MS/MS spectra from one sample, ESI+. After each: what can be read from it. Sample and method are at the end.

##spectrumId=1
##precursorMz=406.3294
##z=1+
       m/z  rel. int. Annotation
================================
   135.003          4
   231.015          4
   274.813          4
   328.015          4
   329.017         11
   360.324         82 C22H43NNaO+ loss of CH2O2
   397.750          3
   406.330        100 C23H45NNaO3+ (precursor)
Assignment: Ion formula C23H45NNaO3+; adduct and structure open. A better scan would help confirm this. (p = 0.90). Observed at 12.5 min.
Chance of each structure for C23H45NO3 [M+Na]+: Serinolamide A, CCCCCCCCCCCCCC=CCCC(=O)N(C)C(CO)COC, p=21% | 11-(dodecanoylamino)undecanoic acid, CCCCCCCCCCCC(=O)NCCCCCCCCCCC(=O)O, p=4% | none of these, p=75%

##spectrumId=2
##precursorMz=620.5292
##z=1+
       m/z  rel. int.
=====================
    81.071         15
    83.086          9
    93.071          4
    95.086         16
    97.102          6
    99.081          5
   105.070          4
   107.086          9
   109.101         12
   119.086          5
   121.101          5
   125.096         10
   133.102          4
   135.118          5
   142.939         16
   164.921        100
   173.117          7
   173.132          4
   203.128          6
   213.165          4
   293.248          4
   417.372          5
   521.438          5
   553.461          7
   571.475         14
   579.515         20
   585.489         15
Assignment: By mass alone: 135.118 C10H15+, 125.096 C8H13O+, 109.101 C8H13+, 107.086 C8H11+, 99.081 C6H11O+, 97.102 C7H13+, 95.086 C7H11+, 83.086 C6H11+, 81.071 C6H9+. No formula scored well. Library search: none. Observed at 12.5 min.

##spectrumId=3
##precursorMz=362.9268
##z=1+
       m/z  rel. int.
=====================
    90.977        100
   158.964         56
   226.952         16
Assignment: Probably not a sample metabolite as such: salt cluster ion, C5H5O10Na6+. (p = 0.94). Observed at 12.5 min.

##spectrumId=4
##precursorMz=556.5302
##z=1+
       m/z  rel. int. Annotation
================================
    81.071         10    C6H9+
    83.086          8   C6H11+
    95.086         12   C7H11+
    97.102          6   C7H13+
   109.102          7   C8H13+
   252.269          4 C17H34N+
   254.249          5 C16H32NO+
   256.264          9 C16H34NO+
   264.269         24 C18H34N+
   265.278          4
   266.284         17 C18H36N+
   282.279         26 C18H36NO+
   284.295         26 C18H38NO+
   300.290         19 C18H38NO2+
   318.301          6 C18H40NO3+
   520.509         20 C34H66NO2+ loss of 2 H2O
   538.520        100 C34H68NO3+ loss of H2O
   556.533         11 C34H70NO4+ (precursor)
Assignment: Likely the lipid Cer 34:0;O3 (C34H69NO4, [M+H]+). (p = 0.89). Observed at 12.6 min.

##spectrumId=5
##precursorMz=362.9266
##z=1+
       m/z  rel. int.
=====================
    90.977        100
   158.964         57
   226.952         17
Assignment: Probably not a sample metabolite as such: salt cluster ion, C5H5O10Na6+. (p = 0.94). Observed at 12.6 min.

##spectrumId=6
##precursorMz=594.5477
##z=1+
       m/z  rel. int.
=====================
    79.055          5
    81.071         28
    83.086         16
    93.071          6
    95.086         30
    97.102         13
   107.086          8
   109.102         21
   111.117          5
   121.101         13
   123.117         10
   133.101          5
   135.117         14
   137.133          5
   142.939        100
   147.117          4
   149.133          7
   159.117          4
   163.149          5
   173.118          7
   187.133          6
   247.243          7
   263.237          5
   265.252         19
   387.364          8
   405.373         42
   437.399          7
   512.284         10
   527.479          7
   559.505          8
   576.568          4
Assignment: By mass alone: 173.118 C9H17O3+, 163.149 C12H19+, 149.133 C11H17+, 135.117 C10H15+, 133.101 C10H13+, 123.117 C9H15+, 121.101 C9H13+, 111.117 C8H15+, 109.102 C8H13+, 107.086 C8H11+, 97.102 C7H13+, 95.086 C7H11+, 93.071 C7H9+, 83.086 C6H11+, 81.071 C6H9+. No formula scored well. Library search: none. Observed at 12.7 min.

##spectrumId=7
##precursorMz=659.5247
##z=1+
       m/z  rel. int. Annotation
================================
    81.070         10    C6H9+
    83.086         10   C6H11+
    85.102          5   C6H13+
    93.071          6    C7H9+
    95.086          8   C7H11+
    97.102         22   C7H13+
   107.086         10   C8H11+
   109.102         11   C8H13+
   113.880          5
   123.117          5   C9H15+
   125.096         17  C8H13O+
   133.101          5  C10H13+
   135.081         11  C9H11O+
   135.116          6  C10H15+
   137.059          8  C8H9O2+
   145.101         12  C11H13+
   149.096          5 C10H13O+
   159.117          6  C12H15+
   163.112         11 C11H15O+
   164.921         11
   165.091         23 C10H13O2+
   173.096         36 C12H13O+
   187.112          7 C13H15O+
   191.107          5 C12H15O2+
   203.128          8 C10H19O4+
   311.341          5
   311.372          5
   429.371         13 C29H49O2+
   439.394         32 C31H51O+
   457.403         10 C31H53O2+
   459.058          5
   591.475         25
   609.488         59 C40H65O4+ loss of CH6O2
   623.498         11
   641.515        100 C41H69O5+ loss of H2O
   659.523         81 C41H71O6+ (precursor)
Assignment: Best ion formula, uncertain: C41H71O6+. (p = 0.56). Observed at 12.7 min.

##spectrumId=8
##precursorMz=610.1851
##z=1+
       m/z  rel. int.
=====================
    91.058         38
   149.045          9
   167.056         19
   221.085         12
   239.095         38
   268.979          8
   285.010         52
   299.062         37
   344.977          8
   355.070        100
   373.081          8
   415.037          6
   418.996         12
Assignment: Likely siloxane background ion. (p = 0.95). Observed at 12.7 min.

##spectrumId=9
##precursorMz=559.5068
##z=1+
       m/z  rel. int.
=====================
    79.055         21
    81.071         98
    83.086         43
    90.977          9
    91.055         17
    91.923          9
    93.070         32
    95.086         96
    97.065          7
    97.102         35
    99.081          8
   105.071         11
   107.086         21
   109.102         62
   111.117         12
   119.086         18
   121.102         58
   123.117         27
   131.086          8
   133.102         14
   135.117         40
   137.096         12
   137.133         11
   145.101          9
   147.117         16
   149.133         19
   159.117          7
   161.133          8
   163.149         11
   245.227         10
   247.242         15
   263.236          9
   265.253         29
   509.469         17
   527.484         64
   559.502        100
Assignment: By mass alone: 163.149 C12H19+, 161.133 C12H17+, 159.117 C12H15+, 149.133 C11H17+, 147.117 C11H15+, 145.101 C11H13+, 137.133 C10H17+, 137.096 C9H13O+, 135.117 C10H15+, 133.102 C10H13+, 131.086 C10H11+, 123.117 C9H15+, 121.102 C9H13+, 119.086 C9H11+, 111.117 C8H15+, 109.102 C8H13+, 107.086 C8H11+, 105.071 C8H9+, 99.081 C6H11O+, 97.102 C7H13+, 97.065 C6H9O+, 95.086 C7H11+, 93.070 C7H9+, 91.055 C7H7+, 83.086 C6H11+, 81.071 C6H9+, 79.055 C6H7+. Formula candidates: C37H67O3+ (score 0.46, explains 96%). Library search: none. Observed at 12.7 min.

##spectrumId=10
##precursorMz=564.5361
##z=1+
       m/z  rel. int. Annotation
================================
    81.071         14    C6H9+
    83.086          7   C6H11+
    95.086         17   C7H11+
    97.102          7   C7H13+
   109.102         10   C8H13+
   123.117          4   C9H15+
   254.284          5 C17H36N+
   266.285         34 C18H36N+
   284.295         52 C18H38NO+
   302.305          8 C18H40NO2+
   528.514          7 C36H66NO+ loss of 2 H2O
   546.525        100 C36H68NO2+ loss of H2O
Assignment: Tentatively the lipid Cer 36:2;O2 (C36H69NO3, [M+H]+). (p = 0.63). Observed at 12.7 min.

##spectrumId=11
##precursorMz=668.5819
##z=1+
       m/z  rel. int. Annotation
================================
    79.055         10    C6H7+
    81.071         48    C6H9+
    83.086         24   C6H11+
    85.102          5   C6H13+
    93.071         14    C7H9+
    95.086         51   C7H11+
    97.102         33   C7H13+
   105.070          6    C8H9+
   107.086         16   C8H11+
   109.102         41   C8H13+
   111.117         19   C8H15+
   119.086         18   C9H11+
   121.102         28   C9H13+
   123.117         22   C9H15+
   131.086          9  C10H11+
   133.101         16  C10H13+
   135.117         20  C10H15+
   137.096          7  C9H13O+
   137.133         11  C10H17+
   145.101         11  C11H13+
   147.117          7  C11H15+
   149.133          7  C11H17+
   151.149          8  C11H19+
   161.133          7  C12H17+
   163.148         10  C12H19+
   175.148         10  C13H19+
   177.164          7  C13H21+
   311.295          7 C20H39O2+
   499.488         11
   509.473         27
   527.408          6
   527.483        100
   531.518          7
   541.500         19 C37H65O2+ loss of C3H13NO4
   559.509         59 C37H67O3+ loss of C3H11NO3
   633.546         29 C40H73O5+ loss of H2O + NH3
Assignment: Likely formula C40H74O6 ([M+NH4]+, ion C40H78NO6+). (p = 0.96). Observed at 12.7 min.

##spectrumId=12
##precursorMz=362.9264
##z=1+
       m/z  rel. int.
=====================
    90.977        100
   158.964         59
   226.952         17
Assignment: Probably not a sample metabolite as such: salt cluster ion, C5H5O10Na6+. (p = 0.94). Observed at 12.7 min.

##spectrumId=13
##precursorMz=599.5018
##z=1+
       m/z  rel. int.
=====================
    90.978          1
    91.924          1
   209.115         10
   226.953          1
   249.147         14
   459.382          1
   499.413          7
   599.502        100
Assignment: Formula candidates: C37H68NaO4+ (score 0.10, explains 76%). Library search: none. Observed at 12.7 min.

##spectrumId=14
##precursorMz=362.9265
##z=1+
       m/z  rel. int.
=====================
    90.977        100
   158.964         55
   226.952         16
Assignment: Probably not a sample metabolite as such: salt cluster ion, C5H5O10Na6+. (p = 0.94). Observed at 12.8 min.

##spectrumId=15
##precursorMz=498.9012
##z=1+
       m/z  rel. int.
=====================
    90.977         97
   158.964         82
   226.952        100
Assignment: Probably not a sample metabolite as such: salt cluster ion, C7H3O10F6Na6+. (p = 0.96). Observed at 12.9 min.

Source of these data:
Organism or sample type: Mus musculus
MS platform: Q Exactive
Extract: methanol-water (4:1)
Health: healthy
Method: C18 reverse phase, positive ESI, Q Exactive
Material: feces
Project: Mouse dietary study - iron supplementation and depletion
